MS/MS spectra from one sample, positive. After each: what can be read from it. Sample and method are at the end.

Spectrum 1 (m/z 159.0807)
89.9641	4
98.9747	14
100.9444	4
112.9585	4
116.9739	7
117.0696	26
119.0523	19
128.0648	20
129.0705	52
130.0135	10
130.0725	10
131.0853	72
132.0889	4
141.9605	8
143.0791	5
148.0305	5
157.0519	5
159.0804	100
Ion C11H11O+, likely [M+H]+ of C11H10O; structure open. A better scan would help confirm this. Confidence 0.77. Retention time: 132 s.
Structure candidates for C11H10O [M+H]+, most likely first: 2-naphthalenemethanol, OCc1ccc2ccccc2c1 0.18; none of these 0.82
Peak formulas, by exact mass: 117.0696 C9H9+ (loss of C2H2O); 129.0705 C10H9+ (loss of CH2O); 131.0853 C10H11+ (loss of CO); 159.0804 precursor

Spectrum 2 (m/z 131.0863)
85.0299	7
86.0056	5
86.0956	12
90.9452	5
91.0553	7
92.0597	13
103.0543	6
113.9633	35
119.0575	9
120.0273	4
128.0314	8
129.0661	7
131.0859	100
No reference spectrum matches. No confident formula. Losses from the precursor: C2H4 to 103.0543. Low-mass fragments fit 103.0543 C8H7+, 91.0553 C7H7+. Possible markers: 91.0553 (benzyl or tropylium). Retention time: 133 s.

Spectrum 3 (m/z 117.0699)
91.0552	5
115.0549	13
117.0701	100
Ion formula C9H9+; adduct and structure open. Retention time: 135 s.

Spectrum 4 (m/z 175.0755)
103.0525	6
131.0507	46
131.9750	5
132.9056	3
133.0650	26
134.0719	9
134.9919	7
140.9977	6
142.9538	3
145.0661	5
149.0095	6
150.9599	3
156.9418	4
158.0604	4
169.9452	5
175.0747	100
Ion C11H11O2+, likely [M+H]+ of C11H10O2; structure open. Retention time: 145 s.

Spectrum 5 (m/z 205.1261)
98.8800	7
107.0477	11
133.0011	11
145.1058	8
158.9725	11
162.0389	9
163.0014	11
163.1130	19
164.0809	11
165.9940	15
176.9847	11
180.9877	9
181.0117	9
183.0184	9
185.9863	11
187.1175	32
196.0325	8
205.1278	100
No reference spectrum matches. No confident formula. Losses from the precursor: C2H4O2 to 145.1058. Retention time: 148 s.

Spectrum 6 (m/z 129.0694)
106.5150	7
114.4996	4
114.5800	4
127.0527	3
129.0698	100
Ion formula probably C10H9+. Possibly formed in the source. Retention time: 156 s.

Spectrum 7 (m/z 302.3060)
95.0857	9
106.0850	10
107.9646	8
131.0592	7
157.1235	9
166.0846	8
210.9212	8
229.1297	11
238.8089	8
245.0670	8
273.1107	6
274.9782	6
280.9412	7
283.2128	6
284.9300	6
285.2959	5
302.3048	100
Ion formula probably C18H40NO2+. Retention time: 213 s.

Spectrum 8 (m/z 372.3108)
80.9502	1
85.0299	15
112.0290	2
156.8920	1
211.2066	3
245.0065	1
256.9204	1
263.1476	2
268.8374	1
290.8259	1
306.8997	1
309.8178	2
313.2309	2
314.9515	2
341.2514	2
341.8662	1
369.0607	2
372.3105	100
Ion formula C21H42NO4+; adduct and structure open. Retention time: 234 s.

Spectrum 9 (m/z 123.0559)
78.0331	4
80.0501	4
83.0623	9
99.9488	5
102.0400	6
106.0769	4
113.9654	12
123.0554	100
Ion formula probably C6H7N2O+. A better scan would help confirm this. Retention time: 242 s.

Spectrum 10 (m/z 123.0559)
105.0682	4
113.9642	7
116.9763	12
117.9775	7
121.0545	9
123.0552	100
Ion formula probably C6H7N2O+. Retention time: 274 s.

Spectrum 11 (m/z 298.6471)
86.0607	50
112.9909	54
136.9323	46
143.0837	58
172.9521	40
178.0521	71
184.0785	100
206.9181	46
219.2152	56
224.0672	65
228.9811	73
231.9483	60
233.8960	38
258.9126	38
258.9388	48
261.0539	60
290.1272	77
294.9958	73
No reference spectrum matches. No confident formula. Low-mass fragments fit 86.0607 C4H8NO+. Retention time: 277 s.

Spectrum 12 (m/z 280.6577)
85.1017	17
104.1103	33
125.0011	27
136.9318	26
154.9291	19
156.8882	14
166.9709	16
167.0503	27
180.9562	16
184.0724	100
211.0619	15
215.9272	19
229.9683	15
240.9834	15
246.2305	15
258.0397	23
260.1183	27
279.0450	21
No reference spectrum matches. No confident formula. Retention time: 277 s.

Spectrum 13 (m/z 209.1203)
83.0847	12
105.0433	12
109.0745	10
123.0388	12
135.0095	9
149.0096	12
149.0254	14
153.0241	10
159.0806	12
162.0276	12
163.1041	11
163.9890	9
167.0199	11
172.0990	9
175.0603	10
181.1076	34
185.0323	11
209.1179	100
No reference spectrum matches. No confident formula. Retention time: 372 s.

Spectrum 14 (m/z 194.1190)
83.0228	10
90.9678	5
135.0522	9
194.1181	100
Ion formula probably C11H16NO2+. A better scan would help confirm this. Retention time: 385 s.

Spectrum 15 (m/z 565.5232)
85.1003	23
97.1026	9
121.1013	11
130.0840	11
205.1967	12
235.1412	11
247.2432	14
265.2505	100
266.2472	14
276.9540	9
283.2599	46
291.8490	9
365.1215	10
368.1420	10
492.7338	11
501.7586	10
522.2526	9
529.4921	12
Ion formula probably C36H69O4+. A better scan would help confirm this. Confidence 0.81. Retention time: 479 s.
Peak formulas, by exact mass: 85.1003 C6H13+; 121.1013 C9H13+; 205.1967 C15H25+; 247.2432 C18H31+; 265.2505 C18H33O+

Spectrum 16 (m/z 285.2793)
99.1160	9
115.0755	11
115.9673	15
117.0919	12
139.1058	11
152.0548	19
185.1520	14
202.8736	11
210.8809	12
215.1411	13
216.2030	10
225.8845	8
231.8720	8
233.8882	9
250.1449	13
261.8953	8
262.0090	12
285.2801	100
Ion formula C18H37O2+; adduct and structure open. A better scan would help confirm this. Retention time: 541 s.

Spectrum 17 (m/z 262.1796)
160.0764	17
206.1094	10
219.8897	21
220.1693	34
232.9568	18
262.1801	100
Ion formula probably C16H24NO2+. Confidence 0.71. Retention time: 569 s.
Peak formulas, by exact mass: 160.0764 C10H10NO+; 220.1693 C14H22NO+ (loss of C2H2O); 262.1801 precursor

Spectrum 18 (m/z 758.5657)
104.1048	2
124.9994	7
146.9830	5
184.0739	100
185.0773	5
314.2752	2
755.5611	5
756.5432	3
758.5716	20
Probably PC 34:2, C42H80NO8P, as [M+H]+. Confidence 0.75. Retention time: 576 s.
Peak formulas, by exact mass: 124.9994 C2H6O4P+; 146.9830 C4H4O4P+; 184.0739 C5H15NO4P+; 758.5716 precursor

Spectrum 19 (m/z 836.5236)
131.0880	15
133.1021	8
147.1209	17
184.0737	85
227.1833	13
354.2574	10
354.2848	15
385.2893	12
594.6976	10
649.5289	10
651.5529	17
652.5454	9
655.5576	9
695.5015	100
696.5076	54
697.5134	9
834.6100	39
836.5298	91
Ion formula probably C49H75NO8P+. Retention time: 597 s.

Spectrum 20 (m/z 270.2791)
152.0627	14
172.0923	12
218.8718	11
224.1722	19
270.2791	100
Ion formula probably C17H36NO+. Retention time: 624 s.

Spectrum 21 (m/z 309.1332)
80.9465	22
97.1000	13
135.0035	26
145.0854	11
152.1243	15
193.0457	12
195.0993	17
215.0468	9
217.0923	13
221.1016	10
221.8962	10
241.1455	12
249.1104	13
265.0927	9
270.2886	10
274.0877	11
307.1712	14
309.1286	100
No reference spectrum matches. No confident formula. Losses from the precursor: C2H4O2 to 249.1104. Low-mass fragments fit 97.1000 C7H13+. Retention time: 688 s.

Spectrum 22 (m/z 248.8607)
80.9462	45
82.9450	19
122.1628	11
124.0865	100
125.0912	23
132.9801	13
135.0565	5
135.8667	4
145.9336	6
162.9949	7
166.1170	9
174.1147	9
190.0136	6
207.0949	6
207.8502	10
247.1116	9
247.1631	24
Likely inorganic or metal-containing ion. A better scan would help confirm this. Confidence 0.77. Retention time: 757 s.

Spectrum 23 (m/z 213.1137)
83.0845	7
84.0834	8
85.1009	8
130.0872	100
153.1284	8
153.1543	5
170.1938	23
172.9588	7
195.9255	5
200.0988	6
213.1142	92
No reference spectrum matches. No confident formula. Low-mass fragments fit 153.1284 C10H17O+, 85.1009 C6H13+, 83.0845 C6H11+. Retention time: 793 s.

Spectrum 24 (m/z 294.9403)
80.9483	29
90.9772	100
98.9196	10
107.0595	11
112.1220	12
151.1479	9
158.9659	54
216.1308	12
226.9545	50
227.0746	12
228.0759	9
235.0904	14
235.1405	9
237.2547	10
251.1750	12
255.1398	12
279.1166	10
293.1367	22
Reads as salt cluster ion (C4H4O8Na5+). A better scan would help confirm this. Confidence 0.92. Retention time: 863 s.

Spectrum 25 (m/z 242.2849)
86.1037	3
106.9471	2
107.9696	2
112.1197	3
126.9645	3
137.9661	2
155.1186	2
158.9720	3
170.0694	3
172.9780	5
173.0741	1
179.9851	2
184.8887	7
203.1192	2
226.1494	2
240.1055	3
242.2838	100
Ion formula probably C16H36N+. Retention time: 876 s.

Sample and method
Organism: Mus musculus
Instrument: Bruker impact HD (Q-TOF)
Preparation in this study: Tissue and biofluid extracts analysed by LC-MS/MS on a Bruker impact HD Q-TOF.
Sample: time: embryonic day 17.5
Dataset: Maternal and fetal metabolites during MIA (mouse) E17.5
Tags: Microbiome, pregnancy, fetomaternal
